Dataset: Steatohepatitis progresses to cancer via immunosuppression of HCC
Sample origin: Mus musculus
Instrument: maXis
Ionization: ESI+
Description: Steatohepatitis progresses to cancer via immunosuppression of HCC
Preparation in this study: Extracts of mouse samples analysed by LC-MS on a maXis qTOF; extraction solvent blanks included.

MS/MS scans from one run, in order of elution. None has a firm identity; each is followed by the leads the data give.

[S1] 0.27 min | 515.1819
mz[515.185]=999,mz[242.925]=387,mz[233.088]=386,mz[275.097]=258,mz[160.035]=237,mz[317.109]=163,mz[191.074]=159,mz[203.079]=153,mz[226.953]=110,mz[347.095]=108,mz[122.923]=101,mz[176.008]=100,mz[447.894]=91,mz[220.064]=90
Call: Tentative formulas, best first: C24H33ClKN4O4+ (score 0.36, explains 92%). Losses from the precursor: C12H20O10 to 191.074.

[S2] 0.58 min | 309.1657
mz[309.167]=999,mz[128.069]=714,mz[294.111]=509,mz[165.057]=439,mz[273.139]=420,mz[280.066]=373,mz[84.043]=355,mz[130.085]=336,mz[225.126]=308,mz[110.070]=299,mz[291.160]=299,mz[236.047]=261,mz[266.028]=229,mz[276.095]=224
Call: [M+H]+ of C12H24N2O7; best candidate, uncertain: fructosyl-lysine, NC(CCCCNCC(=O)C(O)C(O)C(O)CO)C(=O)O. Some main peaks are unassigned, so the spectrum may be mixed.

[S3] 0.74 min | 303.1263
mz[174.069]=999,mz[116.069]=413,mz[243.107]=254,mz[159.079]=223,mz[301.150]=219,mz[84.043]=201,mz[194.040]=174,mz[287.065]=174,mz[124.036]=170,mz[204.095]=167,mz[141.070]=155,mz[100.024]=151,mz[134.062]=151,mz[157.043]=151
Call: Tentative formulas, best first: C15H19N4OS+ (score 0.14, explains 78%). Losses from the precursor: C2H4O2 to 243.107. By mass alone: 116.069 C5H10NO2+.

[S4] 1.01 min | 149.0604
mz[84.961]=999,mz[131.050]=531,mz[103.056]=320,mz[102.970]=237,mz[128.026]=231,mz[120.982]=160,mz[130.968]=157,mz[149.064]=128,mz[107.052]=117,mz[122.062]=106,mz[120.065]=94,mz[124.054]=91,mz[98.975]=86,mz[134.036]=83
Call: Composition C9H9O2+; not identified further. A better scan would help confirm this. Some main peaks are unassigned, so the spectrum may be mixed.

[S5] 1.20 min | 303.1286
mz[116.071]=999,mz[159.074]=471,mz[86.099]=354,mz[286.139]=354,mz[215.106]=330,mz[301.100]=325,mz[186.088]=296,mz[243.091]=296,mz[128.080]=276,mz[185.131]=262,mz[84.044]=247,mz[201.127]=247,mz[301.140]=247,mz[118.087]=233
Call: By mass alone: 118.087 C5H12NO2+, 116.071 C5H10NO2+.

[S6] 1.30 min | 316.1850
mz[217.119]=999 [C9H17N2O4+ loss of C5H9NO],mz[299.158]=449 [C14H23N2O5+ loss of NH3],mz[314.171]=428,mz[147.079]=336,mz[145.050]=270 [C6H9O4+],mz[182.081]=260 [C9H12NO3+],mz[130.050]=255 [C5H8NO3+],mz[185.153]=250 [C11H21O2+],mz[213.123]=250 [C10H17N2O3+],mz[243.136]=245,mz[182.131]=219,mz[255.102]=209,mz[103.129]=204,mz[229.116]=204 [C10H17N2O4+ loss of C4H9NO]
Call: Best ion formula, uncertain: C14H26N3O5+. This spectrum alone may not be enough to confirm it.

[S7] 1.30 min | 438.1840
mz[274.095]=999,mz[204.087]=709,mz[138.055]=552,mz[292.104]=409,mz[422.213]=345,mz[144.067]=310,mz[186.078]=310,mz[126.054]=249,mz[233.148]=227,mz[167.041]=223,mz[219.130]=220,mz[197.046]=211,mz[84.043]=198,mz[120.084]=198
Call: Tentative formulas, best first: C24H28N3O3S+ (score 0.13, explains 86%).

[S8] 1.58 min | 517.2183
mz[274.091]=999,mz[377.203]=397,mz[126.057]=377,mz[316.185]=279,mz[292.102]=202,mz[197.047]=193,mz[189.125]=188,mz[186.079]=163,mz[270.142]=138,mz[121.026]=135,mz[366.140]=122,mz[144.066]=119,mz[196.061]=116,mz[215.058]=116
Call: Tentative formulas, best first: C26H33N2O9+ (score 0.09, explains 92%). By mass alone: 126.057 C6H8NO2+.

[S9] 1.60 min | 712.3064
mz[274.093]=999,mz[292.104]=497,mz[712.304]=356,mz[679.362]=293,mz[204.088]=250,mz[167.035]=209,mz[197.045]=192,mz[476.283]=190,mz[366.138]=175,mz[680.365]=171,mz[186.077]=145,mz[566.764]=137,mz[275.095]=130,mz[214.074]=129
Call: No confident match or formula.

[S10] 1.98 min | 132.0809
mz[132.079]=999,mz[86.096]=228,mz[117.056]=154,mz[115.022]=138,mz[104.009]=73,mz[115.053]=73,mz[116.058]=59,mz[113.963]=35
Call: Composition C9H10N+; not identified further.

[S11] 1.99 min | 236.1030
mz[175.088]=999 [C10H11N2O+ loss of CH3NO2],mz[192.050]=390,mz[192.116]=305,mz[132.081]=265 [C9H10N+],mz[130.066]=204 [C9H8N+],mz[115.058]=170,mz[157.080]=165,mz[118.065]=163 [C8H8N+],mz[158.061]=154 [C10H8NO+ loss of CH6N2O2],mz[147.090]=146 [C9H11N2+ loss of C2H3NO3],mz[147.029]=126,mz[146.058]=113,mz[173.078]=100,mz[148.092]=98
Call: Best ion formula, uncertain: C11H14N3O3+. A better scan would help confirm this.

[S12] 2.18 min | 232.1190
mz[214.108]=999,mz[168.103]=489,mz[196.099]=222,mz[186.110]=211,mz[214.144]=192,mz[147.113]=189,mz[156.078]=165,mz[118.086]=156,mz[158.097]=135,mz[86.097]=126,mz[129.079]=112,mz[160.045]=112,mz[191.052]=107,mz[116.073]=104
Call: Tentative formulas, best first: C10H18NO5+ (score 0.82, explains 48%). If right, neutral C10H17NO5, [M+H]+. Under C10H18NO5+: main product ions: 214.108 C10H16NO4+, 186.110 C9H16NO3+, 168.103 C9H14NO2+, 118.086 C5H12NO2+, 86.097 C5H12N+. Losses from the precursor: H2O to 214.108, 2 H2O to 196.099, CH2O2 + H2O to 168.103.

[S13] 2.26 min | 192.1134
mz[175.087]=999 [C10H11N2O+ loss of NH3],mz[132.081]=642 [C9H10N+ loss of CH4N2O],mz[192.115]=433 [C10H14N3O+ precursor],mz[157.079]=428,mz[106.065]=241 [C7H8N+ loss of C3H6N2O],mz[130.065]=238 [C9H8N+ loss of CH6N2O],mz[87.027]=231,mz[121.012]=204,mz[163.091]=163,mz[176.089]=163,mz[118.065]=158 [C8H8N+ loss of C2H6N2O],mz[133.083]=156,mz[158.084]=146,mz[174.101]=146 [C10H12N3+ loss of H2O]
Call: Likely formula C10H13N3O ([M+H]+, ion C10H14N3O+). A better scan would help confirm this.
Chance of each structure: 4-Hydroxydebrisoquine, N=C(N)N1Cc2ccccc2C(O)C1 as [M+H]+: 20% | 4-(Methylnitrosamino)-1-(3-pyridyl)-1-butanol, CN(CCCC(O)c1cccnc1)N=O as [M+H-H2O]+: 4% | 1-[4-(aminomethyl)phenyl]imidazolidin-2-one, NCc1ccc(N2CCNC2=O)cc1 as [M+H]+: 3% | other: 73%

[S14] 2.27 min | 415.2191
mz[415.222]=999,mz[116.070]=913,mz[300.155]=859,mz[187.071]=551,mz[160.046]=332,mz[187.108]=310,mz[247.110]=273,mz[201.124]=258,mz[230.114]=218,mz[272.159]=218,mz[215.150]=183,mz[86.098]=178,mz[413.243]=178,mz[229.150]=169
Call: By mass alone: 116.070 C5H10NO2+, 86.098 C5H12N+.

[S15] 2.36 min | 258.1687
mz[258.171]=999 [C13H24NO4+ precursor],mz[86.096]=989 [C5H12N+],mz[158.092]=234,mz[175.123]=169,mz[160.042]=121,mz[140.069]=119 [C7H10NO2+],mz[242.155]=103,mz[202.012]=96,mz[175.062]=93,mz[131.114]=86,mz[145.061]=83,mz[166.092]=83,mz[87.098]=81,mz[116.072]=81 [C5H10NO2+]
Call: Best ion formula, uncertain: C13H24NO4+. This spectrum alone may not be enough to confirm it.
Chance of each structure for C13H23NO4 [M+H]+: 4-oxo-4-(2,2,6,6-tetramethylpiperidin-4-yl)oxybutanoic acid, CC1(C)CC(OC(=O)CCC(=O)O)CC(C)(C)N1: 26% | other: 74%

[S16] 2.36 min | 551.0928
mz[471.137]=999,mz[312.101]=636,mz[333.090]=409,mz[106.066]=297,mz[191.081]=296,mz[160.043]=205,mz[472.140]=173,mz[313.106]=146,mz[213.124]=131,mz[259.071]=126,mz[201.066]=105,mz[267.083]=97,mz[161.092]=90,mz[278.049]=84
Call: Losses from the precursor: SO3 to 471.137. By mass alone: 106.066 C7H8N+.

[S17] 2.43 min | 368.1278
mz[324.138]=999 [C15H22N3O3S+ loss of CO2],mz[160.043]=727 [C6H10NO2S+],mz[106.065]=381 [C7H8N+],mz[307.111]=355 [C15H19N2O3S+ loss of CH3NO2],mz[366.261]=342,mz[368.131]=257 [C16H22N3O5S+ precursor],mz[175.090]=236 [C7H15N2OS+],mz[116.073]=222,mz[325.134]=210,mz[174.058]=178 [C7H12NO2S+],mz[208.105]=150,mz[124.040]=142 [C6H6NO2+],mz[120.081]=138 [C8H10N+],mz[128.055]=138
Call: Likely formula C16H21N3O5S ([M+H]+, ion C16H22N3O5S+).
Chance of each structure for C16H21N3O5S [M+H]+: CC1(C)SC(C(NC(=O)C(N)c2ccccc2)C(=O)O)NC1C(=O)O: 41% | other: 59%

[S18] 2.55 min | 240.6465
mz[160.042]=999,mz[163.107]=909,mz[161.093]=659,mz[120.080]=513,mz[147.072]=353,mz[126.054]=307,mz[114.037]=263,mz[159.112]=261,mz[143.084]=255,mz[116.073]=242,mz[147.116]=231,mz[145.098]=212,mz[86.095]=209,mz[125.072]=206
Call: No annotation.

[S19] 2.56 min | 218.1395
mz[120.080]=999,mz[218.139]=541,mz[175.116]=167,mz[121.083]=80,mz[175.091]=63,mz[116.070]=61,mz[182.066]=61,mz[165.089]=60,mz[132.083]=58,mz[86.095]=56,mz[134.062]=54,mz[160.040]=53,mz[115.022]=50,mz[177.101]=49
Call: Tentative formulas, best first: C10H20NO4+ (score 0.19, explains 35%). By mass alone: 116.070 C5H10NO2+, 86.095 C5H12N+.

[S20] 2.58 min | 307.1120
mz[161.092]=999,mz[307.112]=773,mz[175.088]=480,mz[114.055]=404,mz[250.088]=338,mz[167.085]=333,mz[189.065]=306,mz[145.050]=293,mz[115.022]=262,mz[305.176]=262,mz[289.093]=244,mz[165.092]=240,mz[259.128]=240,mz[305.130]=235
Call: Tentative formulas, best first: C15H19N2O3S+ (score 0.10, explains 73%). By mass alone: 114.055 C5H8NO2+.

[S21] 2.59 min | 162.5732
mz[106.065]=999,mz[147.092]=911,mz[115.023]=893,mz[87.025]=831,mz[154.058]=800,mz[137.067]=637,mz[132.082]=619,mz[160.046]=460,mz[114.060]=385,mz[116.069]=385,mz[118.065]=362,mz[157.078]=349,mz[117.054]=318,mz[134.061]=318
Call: Unknown.

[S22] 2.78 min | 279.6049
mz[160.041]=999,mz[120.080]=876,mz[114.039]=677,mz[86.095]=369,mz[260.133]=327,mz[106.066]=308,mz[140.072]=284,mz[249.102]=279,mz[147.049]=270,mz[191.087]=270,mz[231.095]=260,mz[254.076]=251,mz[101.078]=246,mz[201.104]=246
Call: Unknown.

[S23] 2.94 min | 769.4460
mz[769.446]=999 [C35H61N8O11+ precursor],mz[203.103]=606,mz[413.240]=303,mz[160.043]=222,mz[171.114]=170 [C8H15N2O2+],mz[240.136]=169,mz[258.145]=165,mz[350.119]=140,mz[183.150]=134 [C10H19N2O+],mz[339.204]=93,mz[211.145]=85 [C11H19N2O2+],mz[204.106]=69,mz[414.245]=68,mz[213.122]=62
Call: Best ion formula, uncertain: C35H61N8O11+.

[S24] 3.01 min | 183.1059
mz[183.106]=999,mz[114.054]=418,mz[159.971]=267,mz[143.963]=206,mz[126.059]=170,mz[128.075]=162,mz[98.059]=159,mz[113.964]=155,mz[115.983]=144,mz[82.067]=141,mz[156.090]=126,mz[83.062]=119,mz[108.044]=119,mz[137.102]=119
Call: No confident match or formula.

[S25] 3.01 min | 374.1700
mz[116.070]=999 [C5H10NO2+],mz[231.115]=265 [C18H15+],mz[86.096]=189 [C5H12N+],mz[372.186]=176,mz[120.082]=156 [C8H10N+],mz[117.073]=131,mz[129.102]=127 [C6H13N2O+],mz[261.160]=117 [C15H21N2O2+],mz[185.128]=115 [C9H17N2O2+],mz[232.114]=107 [C17H14N+],mz[261.127]=102,mz[374.167]=102 [C19H24N3O5+ precursor],mz[189.124]=101 [C8H17N2O3+],mz[242.149]=99 [C11H20N3O3+]
Call: Likely formula C19H23N3O5 ([M+H]+, ion C19H24N3O5+). A better scan would help confirm this.
Chance of each structure for C19H23N3O5 [M+H]+: O=C1CCC(C(=O)NC(Cc2ccccc2)C(=O)N2CCCC2C(=O)O)N1: 14% | C=C(NC(C)=O)C(=O)NC(Cc1ccccc1)C(=O)N1CCCC1C(=O)O (in silico): 3% | O=C(NC(Cc1ccc(O)cc1)C(=O)N1CCCC1C(=O)O)C1C=CCN1 (in silico): 3% | other: 80%

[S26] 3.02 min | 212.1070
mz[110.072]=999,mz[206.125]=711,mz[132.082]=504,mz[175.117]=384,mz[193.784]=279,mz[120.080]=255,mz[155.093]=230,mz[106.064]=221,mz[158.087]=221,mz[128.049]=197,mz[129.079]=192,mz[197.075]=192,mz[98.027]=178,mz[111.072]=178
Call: Unassigned.

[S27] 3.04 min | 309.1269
mz[309.129]=999 [C15H21N2O3S+ precursor],mz[174.059]=405 [C7H12NO2S+],mz[136.076]=331 [C8H10NO+],mz[160.044]=292,mz[86.095]=283 [C5H12N+],mz[163.111]=267 [C11H15O+],mz[198.110]=222,mz[303.827]=215,mz[116.069]=202,mz[247.127]=193 [C14H19N2S+ loss of CH2O3],mz[215.137]=190,mz[116.050]=183 [C8H6N+],mz[161.065]=183,mz[162.094]=180 [C7H16NOS+]
Call: [M+H]+ of C15H20N2O3S; best candidate, uncertain: benzylpenilloic acid, CC1(C)SC(CNC(=O)Cc2ccccc2)NC1C(=O)O. A better scan would help confirm this.
Chance of each structure for C15H20N2O3S [M+H]+: benzylpenilloic acid, CC1(C)SC(CNC(=O)Cc2ccccc2)NC1C(=O)O: 64% | other: 36%

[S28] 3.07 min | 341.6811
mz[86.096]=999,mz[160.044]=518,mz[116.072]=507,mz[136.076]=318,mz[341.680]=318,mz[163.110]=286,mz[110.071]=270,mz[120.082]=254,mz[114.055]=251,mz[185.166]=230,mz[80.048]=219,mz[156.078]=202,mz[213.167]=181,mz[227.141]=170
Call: By mass alone: 116.072 C5H10NO2+, 114.055 C5H8NO2+, 86.096 C5H12N+.

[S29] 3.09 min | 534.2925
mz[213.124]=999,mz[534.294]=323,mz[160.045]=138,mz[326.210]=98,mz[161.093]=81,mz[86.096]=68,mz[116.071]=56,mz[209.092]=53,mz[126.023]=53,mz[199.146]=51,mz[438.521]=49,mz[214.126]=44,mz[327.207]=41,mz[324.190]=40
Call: By mass alone: 116.071 C5H10NO2+, 86.096 C5H12N+.
